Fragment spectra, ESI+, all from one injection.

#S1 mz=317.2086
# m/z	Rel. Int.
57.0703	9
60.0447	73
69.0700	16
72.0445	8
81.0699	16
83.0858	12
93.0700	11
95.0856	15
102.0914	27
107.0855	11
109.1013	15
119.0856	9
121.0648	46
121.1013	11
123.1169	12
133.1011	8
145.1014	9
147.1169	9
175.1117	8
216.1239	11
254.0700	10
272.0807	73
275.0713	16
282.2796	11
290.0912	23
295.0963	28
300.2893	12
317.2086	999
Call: Fragments: 123.1169 C9H15+, 121.0648 C8H9O+, 109.1013 C8H13+, 95.0856 C7H11+, 81.0699 C6H9+, 69.0700 C5H9+. Ion formula probably C18H30NaO3+. Observed at 7.0 min.

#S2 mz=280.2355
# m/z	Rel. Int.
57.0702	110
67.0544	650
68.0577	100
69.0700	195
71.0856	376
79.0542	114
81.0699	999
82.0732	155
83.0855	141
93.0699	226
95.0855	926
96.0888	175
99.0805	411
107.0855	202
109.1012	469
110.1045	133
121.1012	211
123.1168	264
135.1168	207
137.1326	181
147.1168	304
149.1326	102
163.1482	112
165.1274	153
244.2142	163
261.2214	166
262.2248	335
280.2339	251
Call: Neutral losses: H2O to 262.2248, 2 H2O to 244.2142. Composition C18H31O2+; not identified further. What was isolated is the M+1 isotope of that ion. Observed at 7.0 min.

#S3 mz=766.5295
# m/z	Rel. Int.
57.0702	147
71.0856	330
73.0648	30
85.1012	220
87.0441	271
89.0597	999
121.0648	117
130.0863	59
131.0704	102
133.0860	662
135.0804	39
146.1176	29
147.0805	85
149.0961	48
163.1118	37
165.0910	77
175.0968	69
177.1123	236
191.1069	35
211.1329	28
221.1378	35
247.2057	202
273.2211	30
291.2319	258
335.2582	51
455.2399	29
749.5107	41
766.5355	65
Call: [M+NH4]+ of C39H72O13; a weak lead is CCCCCCCCCc1ccc(OCCOCCOCCOCCOCCOCCOCCOCCOCCOCCOCCOCCO)cc1 or something close to it. Observed at 7.0 min.
Structure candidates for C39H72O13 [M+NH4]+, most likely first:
CCCCCCCCCc1ccc(OCCOCCOCCOCCOCCOCCOCCOCCOCCOCCOCCOCCO)cc1, p=33%
CCCCCCC(C)(C)c1ccc(OCCOCCOCCOCCOCCOCCOCCOCCOCCOCCOCCOCCO)cc1, p=4%
none of these, p=63%

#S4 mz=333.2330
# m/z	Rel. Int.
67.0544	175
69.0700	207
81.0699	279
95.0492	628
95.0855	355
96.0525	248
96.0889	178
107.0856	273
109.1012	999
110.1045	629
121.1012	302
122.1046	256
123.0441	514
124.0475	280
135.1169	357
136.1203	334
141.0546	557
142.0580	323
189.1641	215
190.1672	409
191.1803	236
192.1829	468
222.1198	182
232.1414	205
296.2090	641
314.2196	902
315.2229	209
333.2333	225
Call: Small ions: 123.0441 C7H7O2+, 109.1012 C8H13+, 95.0492 C6H7O+. Observed at 7.0 min.

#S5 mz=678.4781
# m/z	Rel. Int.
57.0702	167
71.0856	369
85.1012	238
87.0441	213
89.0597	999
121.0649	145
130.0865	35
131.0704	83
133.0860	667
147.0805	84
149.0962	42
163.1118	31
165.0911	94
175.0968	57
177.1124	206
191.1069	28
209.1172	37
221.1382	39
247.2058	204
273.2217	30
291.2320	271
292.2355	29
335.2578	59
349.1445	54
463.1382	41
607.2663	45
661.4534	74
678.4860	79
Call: Main product ions: 133.0860 C6H13O3+, 89.0597 C4H9O2+, 71.0856 C5H11+. [M+NH4]+ of C35H64O11; a weak lead is CCCCCCCCCc1ccc(OCCOCCOCCOCCOCCOCCOCCOCCOCCOCCO)cc1 or something close to it. Observed at 7.0 min.
Structure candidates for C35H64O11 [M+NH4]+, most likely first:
CCCCCCCCCc1ccc(OCCOCCOCCOCCOCCOCCOCCOCCOCCOCCO)cc1, p=17%
CCCCCCC(C)(C)c1ccc(OCCOCCOCCOCCOCCOCCOCCOCCOCCOCCO)cc1, p=14%
CC(C)CC(C)CC(C)c1ccc(OCCOCCOCCOCCOCCOCCOCCOCCOCCOCCO)cc1, p=6%
none of these, p=63%

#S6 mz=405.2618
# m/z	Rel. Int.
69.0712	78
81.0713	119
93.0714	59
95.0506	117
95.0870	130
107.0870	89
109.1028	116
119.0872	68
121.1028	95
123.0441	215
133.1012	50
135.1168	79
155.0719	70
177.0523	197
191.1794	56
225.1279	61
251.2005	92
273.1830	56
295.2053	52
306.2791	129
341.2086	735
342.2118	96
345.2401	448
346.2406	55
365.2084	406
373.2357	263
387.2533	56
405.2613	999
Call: Neutral losses: CH4O to 373.2357, C2H4O2 to 345.2401. Likely formula C22H38O5 ([M+Na]+, ion C22H38NaO5+). This scan alone may not settle the call. Observed at 7.1 min.
Structure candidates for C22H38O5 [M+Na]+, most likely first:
CCCCCC(C=CC1C(OC)CC(O)C1CC=CCCCC(=O)O)OC, p=11%
COC1(C=CCCCCCCO)CCCC1(CC=CCCCC(=O)O)OC, p=6%
COC1CCC(CC=CCCCC(=O)O)(OC)C1C=CCCCCCCO, p=3%
none of these, p=80%

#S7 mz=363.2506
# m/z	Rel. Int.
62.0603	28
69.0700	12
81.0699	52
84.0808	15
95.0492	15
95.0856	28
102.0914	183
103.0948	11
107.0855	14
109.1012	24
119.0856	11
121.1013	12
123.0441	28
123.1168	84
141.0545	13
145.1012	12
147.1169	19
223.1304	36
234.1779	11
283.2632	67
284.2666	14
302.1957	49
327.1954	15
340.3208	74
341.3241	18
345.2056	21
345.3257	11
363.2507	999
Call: Ion formula probably C20H36NaO4+. Another ion of the same compound would help confirm this. Observed at 7.1 min.

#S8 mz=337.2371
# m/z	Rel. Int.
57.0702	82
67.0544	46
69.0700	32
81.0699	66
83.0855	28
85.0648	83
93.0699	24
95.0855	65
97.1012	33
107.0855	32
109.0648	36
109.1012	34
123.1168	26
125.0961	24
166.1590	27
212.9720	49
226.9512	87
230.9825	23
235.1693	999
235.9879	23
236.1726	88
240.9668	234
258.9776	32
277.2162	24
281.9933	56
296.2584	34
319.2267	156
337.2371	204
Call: Neutral losses: H2O to 319.2267. Likely formula C20H32O4 ([M+H]+, ion C20H33O4+). Observed at 7.1 min.
Structure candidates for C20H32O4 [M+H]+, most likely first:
CC(C)=C1CC2C(C)(CCC(OC(=O)CC(C)C)C2(C)O)CC1=O, p=10%
none of these, p=90%

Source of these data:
Species: Alternaria
Instrument: Q Exactive
Material: fungal culture extract
Time: 3 weeks
Method: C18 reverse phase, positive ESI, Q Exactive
Extract: ethyl acetate
Title: Chemical and Genetic Fungal Diversity
Keywords: LCMS, ALTERNARIA
